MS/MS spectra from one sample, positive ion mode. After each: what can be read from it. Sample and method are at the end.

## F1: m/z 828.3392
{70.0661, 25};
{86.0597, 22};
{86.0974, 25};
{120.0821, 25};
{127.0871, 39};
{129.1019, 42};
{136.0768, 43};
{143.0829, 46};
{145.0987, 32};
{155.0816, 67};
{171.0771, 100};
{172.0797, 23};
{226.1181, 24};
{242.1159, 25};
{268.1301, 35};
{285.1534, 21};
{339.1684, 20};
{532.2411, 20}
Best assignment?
By mass alone: 171.0771 C7H11N2O3+, 136.0768 C8H10NO+, 120.0821 C8H10N+, 86.0974 C5H12N+, 86.0597 C4H8NO+, 70.0661 C4H8N+. It comes off at 230 s.

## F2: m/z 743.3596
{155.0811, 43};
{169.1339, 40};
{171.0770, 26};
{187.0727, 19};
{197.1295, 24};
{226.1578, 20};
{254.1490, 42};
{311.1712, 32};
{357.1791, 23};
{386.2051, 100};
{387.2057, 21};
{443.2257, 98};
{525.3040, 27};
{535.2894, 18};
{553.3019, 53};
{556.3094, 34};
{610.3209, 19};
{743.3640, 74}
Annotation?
By mass alone: 171.0770 C7H11N2O3+. It comes off at 199 s.

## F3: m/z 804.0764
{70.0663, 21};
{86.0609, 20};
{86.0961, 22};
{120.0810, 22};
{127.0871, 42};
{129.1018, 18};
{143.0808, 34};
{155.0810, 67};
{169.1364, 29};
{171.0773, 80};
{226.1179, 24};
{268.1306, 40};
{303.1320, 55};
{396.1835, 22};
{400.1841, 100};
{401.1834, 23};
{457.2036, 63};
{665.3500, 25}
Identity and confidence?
By mass alone: 171.0773 C7H11N2O3+, 120.0810 C8H10N+, 86.0961 C5H12N+, 86.0609 C4H8NO+. It comes off at 235 s.

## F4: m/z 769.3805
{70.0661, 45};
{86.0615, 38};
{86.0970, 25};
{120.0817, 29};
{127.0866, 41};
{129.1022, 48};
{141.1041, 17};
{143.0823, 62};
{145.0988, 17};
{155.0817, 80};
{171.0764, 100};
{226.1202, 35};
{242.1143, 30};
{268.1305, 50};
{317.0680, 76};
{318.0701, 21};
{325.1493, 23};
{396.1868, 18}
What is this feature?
By mass alone: 171.0764 C7H11N2O3+, 143.0823 C6H11N2O2+, 120.0817 C8H10N+, 86.0970 C5H12N+, 70.0661 C4H8N+. It comes off at 223 s.

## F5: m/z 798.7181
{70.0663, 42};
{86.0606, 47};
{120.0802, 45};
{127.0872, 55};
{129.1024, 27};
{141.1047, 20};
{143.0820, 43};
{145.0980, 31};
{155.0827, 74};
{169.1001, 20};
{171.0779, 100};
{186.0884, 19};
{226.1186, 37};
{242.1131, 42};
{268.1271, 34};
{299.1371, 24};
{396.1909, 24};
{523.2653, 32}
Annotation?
By mass alone: 145.0980 C6H13N2O2+, 143.0820 C6H11N2O2+, 127.0872 C6H11N2O+, 86.0606 C4H8NO+. It comes off at 216 s.

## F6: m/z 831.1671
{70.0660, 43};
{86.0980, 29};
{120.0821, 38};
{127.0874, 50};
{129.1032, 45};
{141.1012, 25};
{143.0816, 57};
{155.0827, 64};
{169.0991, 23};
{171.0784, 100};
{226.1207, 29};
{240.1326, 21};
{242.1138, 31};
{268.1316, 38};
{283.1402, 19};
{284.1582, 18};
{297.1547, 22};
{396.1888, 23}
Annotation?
By mass alone: 143.0816 C6H11N2O2+, 129.1032 C6H13N2O+, 127.0874 C6H11N2O+, 120.0821 C8H10N+, 70.0660 C4H8N+. It comes off at 233 s.

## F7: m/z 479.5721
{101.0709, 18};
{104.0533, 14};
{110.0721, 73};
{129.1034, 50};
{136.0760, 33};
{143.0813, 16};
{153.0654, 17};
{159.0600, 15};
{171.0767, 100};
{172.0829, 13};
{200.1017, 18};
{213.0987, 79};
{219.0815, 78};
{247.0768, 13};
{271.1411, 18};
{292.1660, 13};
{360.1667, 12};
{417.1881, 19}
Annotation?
By mass alone: 171.0767 C7H11N2O3+, 143.0813 C6H11N2O2+, 129.1034 C6H13N2O+, 101.0709 C4H9N2O+. It comes off at 236 s.

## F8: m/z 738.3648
{70.0664, 33} C4H8N+;
{84.0825, 20};
{86.0614, 35} C4H8NO+;
{86.0981, 22};
{120.0806, 46} C8H10N+;
{127.0879, 70} C6H11N2O+;
{129.1029, 26} C6H13N2O+;
{141.1035, 35} C7H13N2O+;
{143.0816, 49} C6H11N2O2+;
{155.0816, 53} C7H11N2O2+;
{169.0981, 36} C8H13N2O2+;
{171.0768, 100} C7H11N2O3+;
{214.1198, 17} C9H16N3O3+;
{226.1189, 43} C10H16N3O3+;
{242.1142, 33};
{258.1103, 21};
{268.1299, 45};
{326.1843, 18}
Identity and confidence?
Best ion formula, uncertain: C31H53N7NaO12+. Another ion of the same compound would help confirm this. It comes off at 217 s.

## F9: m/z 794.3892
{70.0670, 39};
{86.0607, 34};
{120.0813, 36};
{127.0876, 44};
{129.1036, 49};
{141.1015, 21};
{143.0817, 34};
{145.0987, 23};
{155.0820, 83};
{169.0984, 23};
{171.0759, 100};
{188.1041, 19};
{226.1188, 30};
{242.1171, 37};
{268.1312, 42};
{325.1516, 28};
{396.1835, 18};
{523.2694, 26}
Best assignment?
By mass alone: 143.0817 C6H11N2O2+, 129.1036 C6H13N2O+, 127.0876 C6H11N2O+, 120.0813 C8H10N+, 86.0607 C4H8NO+. It comes off at 217 s.

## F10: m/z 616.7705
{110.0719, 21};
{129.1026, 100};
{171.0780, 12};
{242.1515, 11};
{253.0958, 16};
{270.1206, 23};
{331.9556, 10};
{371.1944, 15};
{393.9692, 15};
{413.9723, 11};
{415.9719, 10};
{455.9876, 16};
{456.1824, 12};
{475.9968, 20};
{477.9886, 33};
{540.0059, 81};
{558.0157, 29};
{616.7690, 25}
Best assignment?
No annotation. It comes off at 204 s.

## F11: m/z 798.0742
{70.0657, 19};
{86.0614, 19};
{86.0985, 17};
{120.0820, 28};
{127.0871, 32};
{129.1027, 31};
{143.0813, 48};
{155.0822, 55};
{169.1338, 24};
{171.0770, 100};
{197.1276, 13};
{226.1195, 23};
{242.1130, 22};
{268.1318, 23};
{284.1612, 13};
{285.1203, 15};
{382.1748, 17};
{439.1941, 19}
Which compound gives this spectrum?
By mass alone: 171.0770 C7H11N2O3+, 155.0822 C7H11N2O2+, 143.0813 C6H11N2O2+, 120.0820 C8H10N+, 70.0657 C4H8N+. It comes off at 238 s.

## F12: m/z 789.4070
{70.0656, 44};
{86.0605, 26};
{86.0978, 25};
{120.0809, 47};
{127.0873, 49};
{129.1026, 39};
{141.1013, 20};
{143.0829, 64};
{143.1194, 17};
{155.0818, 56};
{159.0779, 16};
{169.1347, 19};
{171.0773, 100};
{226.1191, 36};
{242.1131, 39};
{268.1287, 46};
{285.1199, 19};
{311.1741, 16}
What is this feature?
By mass alone: 171.0773 C7H11N2O3+, 169.1347 C9H17N2O+, 143.1194 C7H15N2O+, 127.0873 C6H11N2O+, 120.0809 C8H10N+, 86.0605 C4H8NO+, 70.0656 C4H8N+. It comes off at 240 s.

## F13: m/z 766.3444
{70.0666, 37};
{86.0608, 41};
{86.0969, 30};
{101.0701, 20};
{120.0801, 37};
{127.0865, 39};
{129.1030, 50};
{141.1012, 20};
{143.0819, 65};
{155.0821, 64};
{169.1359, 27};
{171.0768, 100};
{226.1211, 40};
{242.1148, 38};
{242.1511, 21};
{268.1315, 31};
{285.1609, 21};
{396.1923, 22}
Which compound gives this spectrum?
By mass alone: 171.0768 C7H11N2O3+, 143.0819 C6H11N2O2+, 129.1030 C6H13N2O+, 86.0969 C5H12N+, 86.0608 C4H8NO+. It comes off at 238 s.

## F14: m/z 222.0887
{118.0635, 8};
{119.0719, 16};
{134.0616, 100} C8H8NO+ (loss of C2H4N2O2);
{135.0601, 8};
{143.0743, 7};
{148.0409, 5} C8H6NO2+ (loss of C2H6N2O);
{149.0168, 8};
{158.0997, 9};
{176.1078, 24};
{204.0772, 11} C10H10N3O2+ (loss of H2O)
Which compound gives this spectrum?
Best ion formula, uncertain: C10H12N3O3+. This spectrum alone may not be enough to confirm it. It comes off at 46 s.

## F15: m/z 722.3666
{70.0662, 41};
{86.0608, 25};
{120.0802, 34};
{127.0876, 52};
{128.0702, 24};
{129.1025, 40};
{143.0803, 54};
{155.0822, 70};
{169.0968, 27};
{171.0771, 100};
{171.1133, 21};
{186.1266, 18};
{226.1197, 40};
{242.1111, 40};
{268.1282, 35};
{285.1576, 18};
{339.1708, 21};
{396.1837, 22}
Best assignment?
By mass alone: 171.0771 C7H11N2O3+, 155.0822 C7H11N2O2+, 127.0876 C6H11N2O+, 86.0608 C4H8NO+, 70.0662 C4H8N+. It comes off at 219 s.

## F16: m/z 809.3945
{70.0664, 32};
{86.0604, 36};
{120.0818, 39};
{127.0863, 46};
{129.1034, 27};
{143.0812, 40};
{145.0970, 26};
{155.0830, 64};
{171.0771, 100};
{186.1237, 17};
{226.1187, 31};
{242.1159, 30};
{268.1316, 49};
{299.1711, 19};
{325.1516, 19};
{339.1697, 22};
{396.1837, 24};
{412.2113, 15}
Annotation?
By mass alone: 171.0771 C7H11N2O3+, 145.0970 C6H13N2O2+, 129.1034 C6H13N2O+, 120.0818 C8H10N+, 86.0604 C4H8NO+. It comes off at 220 s.

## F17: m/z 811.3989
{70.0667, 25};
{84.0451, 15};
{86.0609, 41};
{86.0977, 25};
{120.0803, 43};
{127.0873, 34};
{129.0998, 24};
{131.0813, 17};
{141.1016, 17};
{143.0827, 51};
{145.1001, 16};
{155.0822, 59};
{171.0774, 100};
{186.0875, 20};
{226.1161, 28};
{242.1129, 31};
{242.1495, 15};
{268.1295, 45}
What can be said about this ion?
By mass alone: 131.0813 C5H11N2O2+, 127.0873 C6H11N2O+, 86.0609 C4H8NO+, 84.0451 C4H6NO+. It comes off at 240 s.

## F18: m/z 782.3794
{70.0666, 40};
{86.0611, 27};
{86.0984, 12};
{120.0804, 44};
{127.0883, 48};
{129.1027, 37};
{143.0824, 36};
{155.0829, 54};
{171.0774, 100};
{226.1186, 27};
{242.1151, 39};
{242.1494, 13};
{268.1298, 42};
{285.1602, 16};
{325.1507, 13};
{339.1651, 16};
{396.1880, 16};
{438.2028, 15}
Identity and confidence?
By mass alone: 171.0774 C7H11N2O3+, 143.0824 C6H11N2O2+, 86.0611 C4H8NO+. It comes off at 220 s.

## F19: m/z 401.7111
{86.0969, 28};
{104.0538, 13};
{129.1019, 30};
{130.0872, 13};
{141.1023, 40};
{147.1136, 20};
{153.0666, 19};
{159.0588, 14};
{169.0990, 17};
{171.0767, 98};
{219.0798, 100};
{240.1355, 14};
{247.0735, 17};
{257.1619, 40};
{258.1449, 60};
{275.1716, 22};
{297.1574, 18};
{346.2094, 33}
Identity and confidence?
By mass alone: 171.0767 C7H11N2O3+, 153.0666 C7H9N2O2+, 147.1136 C6H15N2O2+, 130.0872 C6H12NO2+, 86.0969 C5H12N+. It comes off at 178 s.

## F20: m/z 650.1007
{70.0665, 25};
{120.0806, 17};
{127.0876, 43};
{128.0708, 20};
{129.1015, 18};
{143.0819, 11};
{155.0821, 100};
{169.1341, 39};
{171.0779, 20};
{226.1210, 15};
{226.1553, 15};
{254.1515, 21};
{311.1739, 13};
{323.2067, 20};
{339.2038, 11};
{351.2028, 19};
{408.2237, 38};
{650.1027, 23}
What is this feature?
By mass alone: 143.0819 C6H11N2O2+, 127.0876 C6H11N2O+, 120.0806 C8H10N+. It comes off at 228 s.

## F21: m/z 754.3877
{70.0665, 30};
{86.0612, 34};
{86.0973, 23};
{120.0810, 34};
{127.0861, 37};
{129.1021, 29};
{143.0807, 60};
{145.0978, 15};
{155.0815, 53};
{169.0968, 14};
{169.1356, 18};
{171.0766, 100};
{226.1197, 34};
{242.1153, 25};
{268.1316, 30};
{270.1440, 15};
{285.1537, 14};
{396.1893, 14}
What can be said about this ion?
By mass alone: 171.0766 C7H11N2O3+, 145.0978 C6H13N2O2+, 120.0810 C8H10N+, 86.0973 C5H12N+, 86.0612 C4H8NO+. It comes off at 241 s.

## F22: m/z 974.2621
{145.0972, 19};
{155.0837, 25};
{171.0770, 47};
{242.1526, 22};
{257.1251, 73} C9H21O8+;
{268.1668, 19} C15H24O4+•;
{270.1451, 29};
{299.1725, 19} C12H27O8+;
{341.1859, 29} C17H27NO6+•;
{342.2149, 100} C14H32NO8+;
{370.2085, 80} C15H32NO9+;
{469.2413, 25} C31H33O4+;
{639.3475, 25};
{645.3207, 25};
{881.9625, 34};
{882.2091, 39};
{882.4667, 27};
{974.2640, 46} C44H48NO24+ (precursor)
What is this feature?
Best ion formula, uncertain: C44H48NO24+. Another ion of the same compound would help confirm this. It comes off at 233 s.

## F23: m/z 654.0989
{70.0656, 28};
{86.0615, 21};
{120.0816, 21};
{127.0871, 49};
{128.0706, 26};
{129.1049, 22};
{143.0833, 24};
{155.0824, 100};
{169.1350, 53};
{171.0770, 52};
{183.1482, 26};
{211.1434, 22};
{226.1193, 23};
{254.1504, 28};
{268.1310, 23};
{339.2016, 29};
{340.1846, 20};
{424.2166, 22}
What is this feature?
By mass alone: 171.0770 C7H11N2O3+, 169.1350 C9H17N2O+, 155.0824 C7H11N2O2+, 120.0816 C8H10N+, 70.0656 C4H8N+. It comes off at 226 s.

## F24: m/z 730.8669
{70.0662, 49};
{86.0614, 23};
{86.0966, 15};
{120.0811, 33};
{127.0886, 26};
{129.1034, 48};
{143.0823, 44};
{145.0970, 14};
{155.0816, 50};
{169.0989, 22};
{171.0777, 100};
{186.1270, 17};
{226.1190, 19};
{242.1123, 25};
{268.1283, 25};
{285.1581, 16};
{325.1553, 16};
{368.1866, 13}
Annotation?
By mass alone: 145.0970 C6H13N2O2+, 143.0823 C6H11N2O2+, 129.1034 C6H13N2O+, 120.0811 C8H10N+, 86.0966 C5H12N+, 70.0662 C4H8N+. It comes off at 224 s.

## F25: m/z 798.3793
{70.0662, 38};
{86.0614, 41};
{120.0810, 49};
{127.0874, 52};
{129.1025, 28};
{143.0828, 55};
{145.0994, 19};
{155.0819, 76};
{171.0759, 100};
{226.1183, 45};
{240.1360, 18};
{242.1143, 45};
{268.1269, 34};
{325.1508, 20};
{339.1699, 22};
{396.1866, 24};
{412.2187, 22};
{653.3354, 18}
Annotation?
By mass alone: 127.0874 C6H11N2O+, 120.0810 C8H10N+, 70.0662 C4H8N+. It comes off at 218 s.

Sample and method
Source given for the study: food metagenome
Acquired on: maXis
Preparation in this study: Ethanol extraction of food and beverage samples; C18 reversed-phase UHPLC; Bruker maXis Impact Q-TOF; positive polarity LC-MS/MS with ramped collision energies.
Extract: ethanol
Method: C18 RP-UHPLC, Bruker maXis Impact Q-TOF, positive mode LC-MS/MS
Material: food and beverage
Data set: Global Foodomics dataset 3500
